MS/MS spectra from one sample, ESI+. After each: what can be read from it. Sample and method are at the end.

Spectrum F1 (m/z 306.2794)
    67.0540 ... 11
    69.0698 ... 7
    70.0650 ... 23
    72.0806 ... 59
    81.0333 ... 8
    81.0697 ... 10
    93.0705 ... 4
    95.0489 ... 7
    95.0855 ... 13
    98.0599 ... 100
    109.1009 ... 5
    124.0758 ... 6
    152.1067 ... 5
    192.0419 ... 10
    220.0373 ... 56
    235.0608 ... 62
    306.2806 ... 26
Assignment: A weak lead: FA 16:2 amide of pyrrolidine, C20H35NO, [M+H]+. Confidence 0.61. Observed at 16.2 min.
Peak formulas, by exact mass: 67.0540 C5H7+; 69.0698 C5H9+; 70.0650 C4H8N+; 72.0806 C4H10N+; 81.0333 C5H5O+; 81.0697 C6H9+; 93.0705 C7H9+; 95.0489 C6H7O+; 95.0855 C7H11+; 98.0599 C5H8NO+; 109.1009 C8H13+; 124.0758 C7H10NO+; 152.1067 C9H14NO+; 306.2806 precursor

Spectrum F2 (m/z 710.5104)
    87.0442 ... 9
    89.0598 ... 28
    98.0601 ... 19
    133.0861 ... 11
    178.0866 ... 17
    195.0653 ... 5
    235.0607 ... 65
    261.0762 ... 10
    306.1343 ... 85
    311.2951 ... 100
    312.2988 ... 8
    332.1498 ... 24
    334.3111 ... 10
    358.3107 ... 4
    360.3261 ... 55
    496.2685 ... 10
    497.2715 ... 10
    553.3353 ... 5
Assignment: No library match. No confident formula. By mass alone: 133.0861 C6H13O3+, 98.0601 C5H8NO+, 89.0598 C4H9O2+, 87.0442 C4H7O2+. Commonly read as 89.0598 (polyethylene glycol unit), though other structures fit. Observed at 16.2 min.

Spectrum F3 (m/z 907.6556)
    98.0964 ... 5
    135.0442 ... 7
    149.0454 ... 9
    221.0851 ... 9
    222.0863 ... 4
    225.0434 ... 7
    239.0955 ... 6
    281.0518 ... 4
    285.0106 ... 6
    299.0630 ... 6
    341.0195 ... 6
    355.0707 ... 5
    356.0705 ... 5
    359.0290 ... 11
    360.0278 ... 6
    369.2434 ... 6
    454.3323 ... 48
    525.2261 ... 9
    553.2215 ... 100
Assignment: Ion formula probably C58H87N2O6+. Another ion of the same compound would help confirm this. Some main peaks are unassigned, so the spectrum may be mixed. Observed at 16.2 min.

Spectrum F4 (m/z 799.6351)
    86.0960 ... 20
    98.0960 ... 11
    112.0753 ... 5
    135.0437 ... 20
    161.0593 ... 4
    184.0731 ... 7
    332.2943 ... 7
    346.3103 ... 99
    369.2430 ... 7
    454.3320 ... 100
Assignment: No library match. No confident formula. By mass alone: 112.0753 C6H10NO+, 98.0960 C6H12N+, 86.0960 C5H12N+. Observed at 16.2 min.

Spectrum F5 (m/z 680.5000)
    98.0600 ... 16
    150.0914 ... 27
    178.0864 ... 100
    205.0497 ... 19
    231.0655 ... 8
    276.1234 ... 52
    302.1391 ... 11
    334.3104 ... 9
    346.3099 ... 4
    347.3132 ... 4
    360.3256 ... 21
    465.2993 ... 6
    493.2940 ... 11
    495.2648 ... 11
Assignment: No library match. Tentative formulas, best first: C41H66N3O5+ (score 0.21, explains 87%). By mass alone: 150.0914 C9H12NO+, 98.0600 C5H8NO+. Observed at 16.3 min.

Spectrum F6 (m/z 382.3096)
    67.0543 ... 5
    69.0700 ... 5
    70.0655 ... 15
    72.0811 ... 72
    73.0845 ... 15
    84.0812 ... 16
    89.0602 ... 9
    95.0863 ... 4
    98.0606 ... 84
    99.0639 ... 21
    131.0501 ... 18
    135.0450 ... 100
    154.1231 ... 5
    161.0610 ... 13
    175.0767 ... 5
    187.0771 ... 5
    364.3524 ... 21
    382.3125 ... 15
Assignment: Ion formula C24H41NNaO+; adduct and structure open. Another ion of the same compound would help confirm this. Observed at 16.3 min.

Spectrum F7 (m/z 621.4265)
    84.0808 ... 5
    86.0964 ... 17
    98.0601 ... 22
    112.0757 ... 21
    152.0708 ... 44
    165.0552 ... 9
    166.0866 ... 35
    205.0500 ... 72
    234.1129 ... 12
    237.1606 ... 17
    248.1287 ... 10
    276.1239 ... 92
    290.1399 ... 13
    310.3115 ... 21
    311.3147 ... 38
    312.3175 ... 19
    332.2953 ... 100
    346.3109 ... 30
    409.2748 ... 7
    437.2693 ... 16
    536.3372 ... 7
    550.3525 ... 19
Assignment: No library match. Tentative formulas, best first: C38H57N2O5+ (score 0.25, explains 86%). By mass alone: 166.0866 C9H12NO2+, 152.0708 C8H10NO2+, 112.0757 C6H10NO+, 98.0601 C5H8NO+, 86.0964 C5H12N+. Commonly read as 86.0964 (leucine or isoleucine immonium), though other structures fit. Observed at 16.3 min.

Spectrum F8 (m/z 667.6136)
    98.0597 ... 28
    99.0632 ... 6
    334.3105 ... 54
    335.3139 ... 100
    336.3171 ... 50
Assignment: Ion formula C44H79N2O2+; adduct and structure open. Another ion of the same compound would help confirm this. Some main peaks are unassigned, so the spectrum may be mixed. Observed at 16.3 min.

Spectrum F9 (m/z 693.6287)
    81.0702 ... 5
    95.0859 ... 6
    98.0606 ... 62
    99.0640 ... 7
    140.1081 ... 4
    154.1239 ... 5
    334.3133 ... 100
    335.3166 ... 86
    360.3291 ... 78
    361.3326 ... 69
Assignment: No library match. No confident formula. By mass alone: 98.0606 C5H8NO+, 95.0859 C7H11+. Observed at 16.3 min.

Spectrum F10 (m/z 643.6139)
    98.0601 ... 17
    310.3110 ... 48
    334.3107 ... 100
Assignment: Ion formula probably C42H79N2O2+. Another ion of the same compound would help confirm this. Confidence 0.51. Observed at 16.3 min.
Peak formulas, by exact mass: 98.0601 C5H8NO+; 310.3110 C20H40NO+; 334.3107 C22H40NO+

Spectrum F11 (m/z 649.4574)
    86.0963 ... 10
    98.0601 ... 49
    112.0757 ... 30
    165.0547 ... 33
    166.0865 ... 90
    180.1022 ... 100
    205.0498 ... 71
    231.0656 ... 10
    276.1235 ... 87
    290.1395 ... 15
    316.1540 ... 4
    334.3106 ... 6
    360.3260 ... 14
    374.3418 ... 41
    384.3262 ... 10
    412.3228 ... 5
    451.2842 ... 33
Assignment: Ion formula probably C40H61N2O5+. Confidence 0.51. Observed at 16.3 min.
Peak formulas, by exact mass: 86.0963 C5H12N+; 98.0601 C5H8NO+; 112.0757 C6H10NO+; 165.0547 C9H9O3+; 166.0865 C9H12NO2+; 180.1022 C10H14NO2+; 205.0498 C11H9O4+; 231.0656 C13H11O4+; 276.1235 C15H18NO4+; 290.1395 C16H20NO4+; 316.1540 C18H22NO4+; 334.3106 C22H40NO+; 360.3260 C24H42NO+; 374.3418 C25H44NO+; 384.3262 C26H42NO+; 451.2842 C29H39O4+

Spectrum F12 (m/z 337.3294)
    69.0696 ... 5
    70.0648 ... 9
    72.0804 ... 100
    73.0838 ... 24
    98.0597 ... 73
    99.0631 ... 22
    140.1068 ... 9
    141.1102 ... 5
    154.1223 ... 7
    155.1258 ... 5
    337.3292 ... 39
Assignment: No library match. No confident formula. By mass alone: 98.0597 C5H8NO+, 72.0804 C4H10N+, 70.0648 C4H8N+, 69.0696 C5H9+. Observed at 16.4 min.

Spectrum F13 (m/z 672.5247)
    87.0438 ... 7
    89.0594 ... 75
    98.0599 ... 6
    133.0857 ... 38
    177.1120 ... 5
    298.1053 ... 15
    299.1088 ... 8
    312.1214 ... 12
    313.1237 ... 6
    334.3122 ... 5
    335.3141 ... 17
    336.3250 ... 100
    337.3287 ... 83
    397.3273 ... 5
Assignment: Ion formula probably C34H74NO11+. A better scan would help confirm this. Confidence 0.86. Observed at 16.4 min.
Peak formulas, by exact mass: 87.0438 C4H7O2+; 89.0594 C4H9O2+; 133.0857 C6H13O3+; 177.1120 C8H17O4+; 336.3250 C22H42NO+

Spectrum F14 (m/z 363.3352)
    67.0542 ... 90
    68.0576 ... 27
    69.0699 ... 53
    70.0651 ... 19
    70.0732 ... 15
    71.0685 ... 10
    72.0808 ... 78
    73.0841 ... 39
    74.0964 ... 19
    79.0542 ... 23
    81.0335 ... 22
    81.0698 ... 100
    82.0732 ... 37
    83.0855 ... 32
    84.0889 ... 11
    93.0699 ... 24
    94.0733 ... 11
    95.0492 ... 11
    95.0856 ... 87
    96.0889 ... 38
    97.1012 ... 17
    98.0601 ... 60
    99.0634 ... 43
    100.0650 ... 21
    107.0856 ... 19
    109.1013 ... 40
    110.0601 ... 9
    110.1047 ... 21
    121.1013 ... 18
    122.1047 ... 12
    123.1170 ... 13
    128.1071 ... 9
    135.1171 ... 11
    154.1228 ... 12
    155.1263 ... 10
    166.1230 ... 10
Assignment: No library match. No confident formula. By mass alone: 154.1228 C9H16NO+, 135.1171 C10H15+, 128.1071 C7H14NO+, 123.1170 C9H15+, 121.1013 C9H13+, 110.0601 C6H8NO+, 109.1013 C8H13+, 107.0856 C8H11+, 98.0601 C5H8NO+, 97.1012 C7H13+, 95.0856 C7H11+, 95.0492 C6H7O+, 93.0699 C7H9+, 83.0855 C6H11+, 81.0698 C6H9+, 81.0335 C5H5O+, 79.0542 C6H7+, 74.0964 C4H12N+, 72.0808 C4H10N+, 70.0651 C4H8N+, 69.0699 C5H9+, 67.0542 C5H7+. Commonly read as 70.0651 (proline immonium), though other structures fit. Observed at 16.4 min.

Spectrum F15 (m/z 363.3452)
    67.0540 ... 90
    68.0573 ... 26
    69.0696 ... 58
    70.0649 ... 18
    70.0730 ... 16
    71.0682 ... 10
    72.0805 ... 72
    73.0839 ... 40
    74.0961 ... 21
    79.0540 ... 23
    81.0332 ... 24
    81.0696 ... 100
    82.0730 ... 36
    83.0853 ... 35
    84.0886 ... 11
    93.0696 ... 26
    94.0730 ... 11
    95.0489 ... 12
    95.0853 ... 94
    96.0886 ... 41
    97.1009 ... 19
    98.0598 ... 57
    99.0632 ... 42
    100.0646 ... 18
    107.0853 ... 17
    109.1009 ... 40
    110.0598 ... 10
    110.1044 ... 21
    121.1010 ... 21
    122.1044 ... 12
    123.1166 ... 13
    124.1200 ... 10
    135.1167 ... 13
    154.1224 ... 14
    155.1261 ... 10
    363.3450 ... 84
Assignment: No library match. No confident formula. By mass alone: 154.1224 C9H16NO+, 135.1167 C10H15+, 123.1166 C9H15+, 121.1010 C9H13+, 110.0598 C6H8NO+, 109.1009 C8H13+, 107.0853 C8H11+, 98.0598 C5H8NO+, 97.1009 C7H13+, 95.0853 C7H11+, 95.0489 C6H7O+, 93.0696 C7H9+, 83.0853 C6H11+, 81.0696 C6H9+, 81.0332 C5H5O+, 79.0540 C6H7+, 74.0961 C4H12N+, 72.0805 C4H10N+, 70.0649 C4H8N+, 69.0696 C5H9+, 67.0540 C5H7+. Commonly read as 70.0649 (proline immonium), though other structures fit. Observed at 16.4 min.

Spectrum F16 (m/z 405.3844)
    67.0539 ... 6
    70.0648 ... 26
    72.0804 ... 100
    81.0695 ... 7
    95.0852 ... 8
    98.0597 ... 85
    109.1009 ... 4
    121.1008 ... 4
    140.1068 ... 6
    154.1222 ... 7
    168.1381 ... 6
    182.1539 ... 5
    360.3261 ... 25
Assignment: Likely formula C26H48N2O ([M+H]+, ion C26H49N2O+). Confidence 0.84. Observed at 16.4 min.
Peak formulas, by exact mass: 67.0539 C5H7+; 70.0648 C4H8N+; 72.0804 C4H10N+; 81.0695 C6H9+; 95.0852 C7H11+; 98.0597 C5H8NO+; 109.1009 C8H13+; 121.1008 C9H13+; 140.1068 C8H14NO+; 154.1222 C9H16NO+; 168.1381 C10H18NO+; 182.1539 C11H20NO+; 360.3261 C24H42NO+

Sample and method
Source: Piper
Instrument: Orbitrap ID-X
Preparation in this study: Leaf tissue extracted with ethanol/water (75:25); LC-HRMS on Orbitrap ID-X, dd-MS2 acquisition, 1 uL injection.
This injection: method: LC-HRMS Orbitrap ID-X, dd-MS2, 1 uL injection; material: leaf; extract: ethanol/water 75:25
Study: Piper Plants LC-HRMS Screening
Keywords: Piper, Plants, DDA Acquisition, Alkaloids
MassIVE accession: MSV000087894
